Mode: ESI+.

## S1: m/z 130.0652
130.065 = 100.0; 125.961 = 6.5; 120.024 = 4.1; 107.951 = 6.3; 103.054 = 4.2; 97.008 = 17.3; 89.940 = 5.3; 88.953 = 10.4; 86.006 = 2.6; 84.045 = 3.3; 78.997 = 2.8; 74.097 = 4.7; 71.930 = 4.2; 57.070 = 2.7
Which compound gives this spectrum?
Tentative composition C9H8N+. This scan alone may not settle the call. Elutes at 3.7 min.

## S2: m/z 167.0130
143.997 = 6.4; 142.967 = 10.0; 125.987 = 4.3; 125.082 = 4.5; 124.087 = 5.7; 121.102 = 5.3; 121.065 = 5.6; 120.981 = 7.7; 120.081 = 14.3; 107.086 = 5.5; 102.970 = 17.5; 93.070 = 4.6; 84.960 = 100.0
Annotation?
Likely calcium adduct ion: CaC5H7N2O2+. This scan alone may not settle the call. Elutes at 3.5 min.

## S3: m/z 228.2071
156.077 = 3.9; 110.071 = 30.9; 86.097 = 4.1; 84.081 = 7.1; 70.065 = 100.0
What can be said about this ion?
Ion C12H26N3O+, likely [M+H]+ of C12H25N3O; structure open. This scan alone may not settle the call. Elutes at 3.4 min.
Annotated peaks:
  m/z 70.065 C4H8N+
  m/z 84.081 C5H10N+
  m/z 86.097 C5H12N+
  m/z 110.071 C5H8N3+

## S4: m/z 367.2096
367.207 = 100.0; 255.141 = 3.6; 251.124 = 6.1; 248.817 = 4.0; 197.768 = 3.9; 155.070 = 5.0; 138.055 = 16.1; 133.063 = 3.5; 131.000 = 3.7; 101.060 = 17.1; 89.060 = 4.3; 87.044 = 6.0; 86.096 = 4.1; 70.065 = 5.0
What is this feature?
Low-mass fragments fit 138.055 C7H8NO2+, 101.060 C5H9O2+, 89.060 C4H9O2+, 87.044 C4H7O2+, 86.096 C5H12N+, 70.065 C4H8N+. Often a marker: 89.060 (polyethylene glycol unit), 86.096 (leucine or isoleucine immonium), 70.065 (proline immonium); isomers are possible. Elutes at 3.5 min.

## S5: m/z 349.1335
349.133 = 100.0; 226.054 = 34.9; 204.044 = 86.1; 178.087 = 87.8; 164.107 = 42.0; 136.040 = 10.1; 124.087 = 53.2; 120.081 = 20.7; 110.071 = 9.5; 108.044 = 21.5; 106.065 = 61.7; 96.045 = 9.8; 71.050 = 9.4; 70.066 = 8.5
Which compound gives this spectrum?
Tentatively Cc1cc(C)nc(NS(=O)(=O)c2ccc(NC(=O)C(C)C)cc2)n1 or a related isomer (C16H20N4O3S, [M+H]+). Class: Benzene and substituted derivatives. Elutes at 3.5 min.
Annotated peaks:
  m/z 70.066 C4H8N+
  m/z 71.050 C4H7O+
  m/z 96.045 C5H6NO+
  m/z 106.065 C7H8N+
  m/z 108.044 C6H6NO+
  m/z 110.071 C5H8N3+
  m/z 120.081 C8H10N+
  m/z 124.087 C6H10N3+
  m/z 136.040 C7H6NO2+
  m/z 164.107 C10H14NO+
  m/z 178.087 C10H12NO2+
  m/z 226.054 C10H12NO3S+
  m/z 349.133 C16H21N4O3S+ precursor

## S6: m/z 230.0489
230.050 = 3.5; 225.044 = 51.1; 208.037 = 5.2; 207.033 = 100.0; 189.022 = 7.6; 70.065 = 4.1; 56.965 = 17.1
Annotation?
Likely siloxane background ion. Elutes at 3.7 min.

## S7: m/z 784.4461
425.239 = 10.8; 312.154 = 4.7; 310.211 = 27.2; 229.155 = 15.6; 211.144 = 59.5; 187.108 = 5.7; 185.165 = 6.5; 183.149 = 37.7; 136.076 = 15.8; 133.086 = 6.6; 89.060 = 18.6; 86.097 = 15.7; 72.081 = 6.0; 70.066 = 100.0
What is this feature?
Ion C36H62N7O12+, likely [M+H]+ of C36H61N7O12; structure open. Elutes at 3.5 min.
Annotated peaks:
  m/z 70.066 C4H8N+
  m/z 72.081 C4H10N+
  m/z 86.097 C5H12N+
  m/z 89.060 C4H9O2+
  m/z 133.086 C6H13O3+
  m/z 136.076 C8H10NO+
  m/z 183.149 C10H19N2O+
  m/z 185.165 C10H21N2O+
  m/z 187.108 C8H15N2O3+
  m/z 211.144 C11H19N2O2+
  m/z 229.155 C11H21N2O3+

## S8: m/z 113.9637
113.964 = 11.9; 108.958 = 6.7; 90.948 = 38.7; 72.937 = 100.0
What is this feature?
Likely iron adduct ion: FeC2H4NO+. Elutes at 3.6 min.

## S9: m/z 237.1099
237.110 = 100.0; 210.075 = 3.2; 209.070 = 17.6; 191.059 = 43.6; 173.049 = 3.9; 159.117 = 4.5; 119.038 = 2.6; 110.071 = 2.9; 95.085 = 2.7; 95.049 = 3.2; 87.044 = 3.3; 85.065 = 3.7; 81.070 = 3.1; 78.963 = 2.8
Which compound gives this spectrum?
Composition C11H18NaO4+; not identified further. Another ion of the same compound would help confirm this. Elutes at 3.6 min.

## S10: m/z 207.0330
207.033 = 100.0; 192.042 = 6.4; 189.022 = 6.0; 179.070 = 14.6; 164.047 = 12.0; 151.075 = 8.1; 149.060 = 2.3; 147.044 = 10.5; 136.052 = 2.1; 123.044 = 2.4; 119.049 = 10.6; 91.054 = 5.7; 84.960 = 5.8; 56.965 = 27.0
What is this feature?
Likely calcium adduct ion: CaC9H11O3+. Elutes at 3.7 min.

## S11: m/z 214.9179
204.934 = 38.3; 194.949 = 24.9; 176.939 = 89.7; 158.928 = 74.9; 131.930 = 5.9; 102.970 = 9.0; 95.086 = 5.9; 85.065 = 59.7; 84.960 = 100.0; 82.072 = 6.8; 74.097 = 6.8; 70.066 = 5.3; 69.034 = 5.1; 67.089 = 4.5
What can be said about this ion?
Likely inorganic or metal-containing ion. Elutes at 3.7 min.

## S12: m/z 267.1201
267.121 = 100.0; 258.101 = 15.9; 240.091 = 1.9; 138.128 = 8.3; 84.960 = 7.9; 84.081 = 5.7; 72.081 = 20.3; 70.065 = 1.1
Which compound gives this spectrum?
Low-mass fragments fit 84.081 C5H10N+, 72.081 C4H10N+, 70.065 C4H8N+. Often a marker: 84.081 (lysine or pipecolate immonium); isomers are possible. Elutes at 3.4 min.

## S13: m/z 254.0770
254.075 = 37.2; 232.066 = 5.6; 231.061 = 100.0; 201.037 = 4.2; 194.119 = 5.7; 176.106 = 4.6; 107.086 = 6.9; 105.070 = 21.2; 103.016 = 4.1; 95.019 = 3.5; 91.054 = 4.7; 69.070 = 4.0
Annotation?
Low-mass fragments fit 105.070 C8H9+. Elutes at 3.7 min.

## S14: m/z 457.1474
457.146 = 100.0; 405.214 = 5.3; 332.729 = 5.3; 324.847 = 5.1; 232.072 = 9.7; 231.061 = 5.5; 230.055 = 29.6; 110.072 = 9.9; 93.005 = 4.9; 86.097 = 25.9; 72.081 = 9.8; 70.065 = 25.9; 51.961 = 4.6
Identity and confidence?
Low-mass fragments fit 110.072 C5H8N3+, 86.097 C5H12N+, 72.081 C4H10N+, 70.065 C4H8N+. Often a marker: 110.072 (histidine immonium), 86.097 (leucine or isoleucine immonium), 70.065 (proline immonium); isomers are possible. Formula candidates: C20H21N6O7+ (score 0.08, explains 71%). Elutes at 3.5 min.

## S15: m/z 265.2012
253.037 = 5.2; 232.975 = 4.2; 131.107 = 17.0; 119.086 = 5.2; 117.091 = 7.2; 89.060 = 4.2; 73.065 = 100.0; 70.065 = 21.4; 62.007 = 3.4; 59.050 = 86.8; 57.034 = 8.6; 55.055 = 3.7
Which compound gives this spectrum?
Low-mass fragments fit 131.107 C7H15O2+, 117.091 C6H13O2+, 73.065 C4H9O+, 70.065 C4H8N+, 59.050 C3H7O+, 57.034 C3H5O+. Often a marker: 70.065 (proline immonium); isomers are possible. Elutes at 3.5 min.

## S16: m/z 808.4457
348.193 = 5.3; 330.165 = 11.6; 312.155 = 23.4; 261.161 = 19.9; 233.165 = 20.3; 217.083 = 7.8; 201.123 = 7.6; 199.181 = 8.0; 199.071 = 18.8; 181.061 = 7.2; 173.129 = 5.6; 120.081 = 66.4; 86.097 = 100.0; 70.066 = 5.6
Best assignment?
Ion C38H62N7O12+, likely [M+H]+ of C38H61N7O12; structure open. Elutes at 3.7 min.
Annotated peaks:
  m/z 70.066 C4H8N+
  m/z 86.097 C5H12N+
  m/z 120.081 C8H10N+
  m/z 173.129 C8H17N2O2+
  m/z 181.061 C8H9N2O3+
  m/z 199.071 C8H11N2O4+
  m/z 199.181 C11H23N2O+
  m/z 201.123 C9H17N2O3+
  m/z 233.165 C14H21N2O+
  m/z 261.161 C15H21N2O2+
  m/z 312.155 C14H22N3O5+

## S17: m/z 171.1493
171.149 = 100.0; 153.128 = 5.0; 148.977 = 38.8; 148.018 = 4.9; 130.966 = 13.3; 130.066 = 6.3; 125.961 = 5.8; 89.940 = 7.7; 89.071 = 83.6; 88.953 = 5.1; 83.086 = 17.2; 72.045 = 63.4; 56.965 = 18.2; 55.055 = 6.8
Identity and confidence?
Tentatively 3-Cyclohexyl-1,1-dimethylurea, CN(C)C(=O)NC1CCCCC1 (C9H18N2O, [M+H]+). Elutes at 3.7 min.
Structure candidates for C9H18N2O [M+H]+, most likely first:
  0.57 3-Cyclohexyl-1,1-dimethylurea, CN(C)C(=O)NC1CCCCC1
  0.43 none of these
Annotated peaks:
  m/z 55.055 C4H7+
  m/z 72.045 C3H6NO+ loss of C6H13N
  m/z 83.086 C6H11+ loss of C3H8N2O
  m/z 89.071 C3H9N2O+ loss of C6H10
  m/z 171.149 C9H19N2O+ precursor

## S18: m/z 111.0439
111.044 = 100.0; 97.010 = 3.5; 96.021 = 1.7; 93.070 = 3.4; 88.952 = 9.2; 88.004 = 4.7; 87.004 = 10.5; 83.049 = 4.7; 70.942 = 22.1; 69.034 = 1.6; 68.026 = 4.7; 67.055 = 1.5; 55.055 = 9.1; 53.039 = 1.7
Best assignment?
Ion C6H7O2+, likely [M+H]+ of C6H6O2; structure open. Elutes at 3.6 min.

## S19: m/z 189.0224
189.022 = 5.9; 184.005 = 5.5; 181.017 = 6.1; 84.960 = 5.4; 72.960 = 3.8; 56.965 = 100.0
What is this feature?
Likely inorganic or metal-containing ion. This scan alone may not settle the call. Elutes at 3.7 min.

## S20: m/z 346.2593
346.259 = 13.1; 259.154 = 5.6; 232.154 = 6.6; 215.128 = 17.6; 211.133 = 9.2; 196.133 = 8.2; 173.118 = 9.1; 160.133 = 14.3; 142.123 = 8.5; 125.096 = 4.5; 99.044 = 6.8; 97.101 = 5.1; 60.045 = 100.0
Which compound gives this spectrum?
Tentative composition C18H36NO5+. This scan alone may not settle the call. Elutes at 3.8 min.
Annotated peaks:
  m/z 60.045 C2H6NO+
  m/z 97.101 C7H13+
  m/z 99.044 C5H7O2+
  m/z 125.096 C8H13O+
  m/z 142.123 C8H16NO+
  m/z 160.133 C8H18NO2+
  m/z 173.118 C9H17O3+
  m/z 215.128 C11H19O4+
  m/z 232.154 C11H22NO4+
  m/z 259.154 C13H23O5+ loss of C5H13N
  m/z 346.259 C18H36NO5+ precursor

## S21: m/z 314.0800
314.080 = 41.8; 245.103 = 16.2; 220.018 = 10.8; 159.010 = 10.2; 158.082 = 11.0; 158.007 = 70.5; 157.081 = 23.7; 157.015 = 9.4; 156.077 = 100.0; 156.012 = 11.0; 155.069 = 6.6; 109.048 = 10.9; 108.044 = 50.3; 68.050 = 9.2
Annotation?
Low-mass fragments fit 156.077 C6H10N3O2+, 108.044 C6H6NO+, 68.050 C4H6N+. Elutes at 3.6 min.

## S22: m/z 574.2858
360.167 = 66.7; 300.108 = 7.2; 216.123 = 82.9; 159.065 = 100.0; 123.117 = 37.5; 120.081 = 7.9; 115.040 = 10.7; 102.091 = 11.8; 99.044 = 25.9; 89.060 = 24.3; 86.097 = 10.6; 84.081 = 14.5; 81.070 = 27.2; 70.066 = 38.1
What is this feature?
Tentative composition C27H44NO12+. Elutes at 3.7 min.
Annotated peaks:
  m/z 70.066 C4H8N+
  m/z 81.070 C6H9+
  m/z 84.081 C5H10N+
  m/z 86.097 C5H12N+
  m/z 89.060 C4H9O2+
  m/z 99.044 C5H7O2+
  m/z 102.091 C5H12NO+
  m/z 115.040 C5H7O3+
  m/z 120.081 C8H10N+
  m/z 123.117 C9H15+
  m/z 159.065 C7H11O4+
  m/z 216.123 C10H18NO4+
  m/z 300.108 C13H18NO7+
  m/z 360.167 C16H26NO8+

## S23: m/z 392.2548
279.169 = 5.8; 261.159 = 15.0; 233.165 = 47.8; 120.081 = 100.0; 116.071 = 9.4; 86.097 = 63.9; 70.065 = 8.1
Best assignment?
Tentatively Leu-Phe-Ile, CCC(C)C(NC(=O)C(Cc1ccccc1)NC(=O)C(N)CC(C)C)C(=O)O or a related isomer (C21H33N3O4, [M+H]+). Elutes at 3.5 min.
Structure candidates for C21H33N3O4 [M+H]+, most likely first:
  0.09 Ile-Phe-Ile, CCC(C)C(N)C(=O)NC(Cc1ccccc1)C(=O)NC(C(=O)O)C(C)CC
  0.07 Leu-Phe-Ile, CCC(C)C(NC(=O)C(Cc1ccccc1)NC(=O)C(N)CC(C)C)C(=O)O
  0.05 Leu-Phe-Leu, CC(C)CC(N)C(=O)NC(Cc1ccccc1)C(=O)NC(CC(C)C)C(=O)O
  0.03 Ile-Phe-Leu, CCC(C)C(N)C(=O)NC(Cc1ccccc1)C(=O)NC(CC(C)C)C(=O)O
  0.76 none of these
Annotated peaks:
  m/z 70.065 C4H8N+
  m/z 86.097 C5H12N+
  m/z 116.071 C5H10NO2+
  m/z 120.081 C8H10N+
  m/z 233.165 C14H21N2O+
  m/z 261.159 C15H21N2O2+

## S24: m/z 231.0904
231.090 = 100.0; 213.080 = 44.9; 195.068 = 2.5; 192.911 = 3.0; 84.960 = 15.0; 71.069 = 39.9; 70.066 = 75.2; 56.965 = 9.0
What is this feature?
Mass differences fit H2O to 213.080. Low-mass fragments fit 70.066 C4H8N+. Often a marker: 70.066 (proline immonium); isomers are possible. Elutes at 3.3 min.

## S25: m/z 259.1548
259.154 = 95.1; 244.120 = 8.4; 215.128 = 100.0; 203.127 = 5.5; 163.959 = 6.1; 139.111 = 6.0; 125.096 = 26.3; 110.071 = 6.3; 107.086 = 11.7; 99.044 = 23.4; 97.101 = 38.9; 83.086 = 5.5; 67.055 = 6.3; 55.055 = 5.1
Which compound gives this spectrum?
Tentatively 1,4,7-trioxacyclohexadecane-8,16-dione, O=C1CCCCCCCC(=O)OCCOCCO1 (C13H22O5, [M+H]+). Elutes at 3.5 min.
Structure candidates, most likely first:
  0.52 1,4,7-trioxacyclohexadecane-8,16-dione, O=C1CCCCCCCC(=O)OCCOCCO1 as [M+H]+
  0.05 9-[2-(2-hydroxyethoxy)ethoxy]-9-oxononanoic acid, O=C(O)CCCCCCCC(=O)OCCOCCO as [M+H-H2O]+
  0.04 bis(2-hydroxyethyl) nonanedioate, O=C(CCCCCCCC(=O)OCCO)OCCO as [M+H-H2O]+
  0.39 none of these
Annotated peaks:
  m/z 55.055 C4H7+
  m/z 67.055 C5H7+
  m/z 83.086 C6H11+
  m/z 97.101 C7H13+
  m/z 99.044 C5H7O2+
  m/z 107.086 C8H11+
  m/z 125.096 C8H13O+
  m/z 139.111 C9H15O+
  m/z 203.127 C10H19O4+ loss of C3H4O
  m/z 215.128 C11H19O4+ loss of C2H4O
  m/z 259.154 C13H23O5+ precursor

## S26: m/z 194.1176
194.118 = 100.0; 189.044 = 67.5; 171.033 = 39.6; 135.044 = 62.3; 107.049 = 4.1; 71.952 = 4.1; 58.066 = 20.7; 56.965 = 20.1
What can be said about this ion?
Composition C11H16NO2+; not identified further. Elutes at 3.3 min.

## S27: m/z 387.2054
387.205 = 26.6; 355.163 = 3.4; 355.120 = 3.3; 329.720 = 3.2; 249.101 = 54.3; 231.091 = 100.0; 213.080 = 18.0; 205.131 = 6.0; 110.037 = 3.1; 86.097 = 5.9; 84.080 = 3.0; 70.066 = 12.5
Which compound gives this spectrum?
Low-mass fragments fit 86.097 C5H12N+, 70.066 C4H8N+. Elutes at 3.3 min.

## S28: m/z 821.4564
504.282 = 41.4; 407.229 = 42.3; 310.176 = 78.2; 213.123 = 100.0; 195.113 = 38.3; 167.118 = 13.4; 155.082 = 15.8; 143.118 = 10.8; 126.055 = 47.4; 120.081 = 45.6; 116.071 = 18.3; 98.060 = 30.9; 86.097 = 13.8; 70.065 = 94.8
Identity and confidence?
Ion C42H61N8O9+, likely [M+H]+ of C42H60N8O9; structure open. Elutes at 3.4 min.
Annotated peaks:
  m/z 70.065 C4H8N+
  m/z 86.097 C5H12N+
  m/z 98.060 C5H8NO+
  m/z 116.071 C5H10NO2+
  m/z 120.081 C8H10N+
  m/z 126.055 C6H8NO2+
  m/z 143.118 C7H15N2O+
  m/z 155.082 C7H11N2O2+
  m/z 167.118 C9H15N2O+
  m/z 195.113 C10H15N2O2+
  m/z 213.123 C10H17N2O3+
  m/z 310.176 C15H24N3O4+
  m/z 504.282 C25H38N5O6+

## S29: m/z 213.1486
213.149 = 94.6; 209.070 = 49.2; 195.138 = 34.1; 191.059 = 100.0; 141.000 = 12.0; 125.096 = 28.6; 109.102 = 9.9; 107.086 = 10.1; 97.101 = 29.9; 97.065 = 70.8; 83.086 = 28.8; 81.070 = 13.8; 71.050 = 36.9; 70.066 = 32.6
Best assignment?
Mass differences fit H2O to 195.138. Low-mass fragments fit 125.096 C8H13O+, 109.102 C8H13+, 107.086 C8H11+, 97.101 C7H13+, 97.065 C6H9O+, 83.086 C6H11+, 81.070 C6H9+, 71.050 C4H7O+. Elutes at 3.4 min.

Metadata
Organism or sample type: Homo sapiens
MS platform: Q Exactive
Preparation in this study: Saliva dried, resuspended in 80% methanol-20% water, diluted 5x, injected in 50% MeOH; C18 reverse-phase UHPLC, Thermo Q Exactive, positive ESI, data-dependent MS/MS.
Sample metadata: time: waking; material: saliva; extract: 80% methanol
Dataset: SEED - Saliva Dataset
Repository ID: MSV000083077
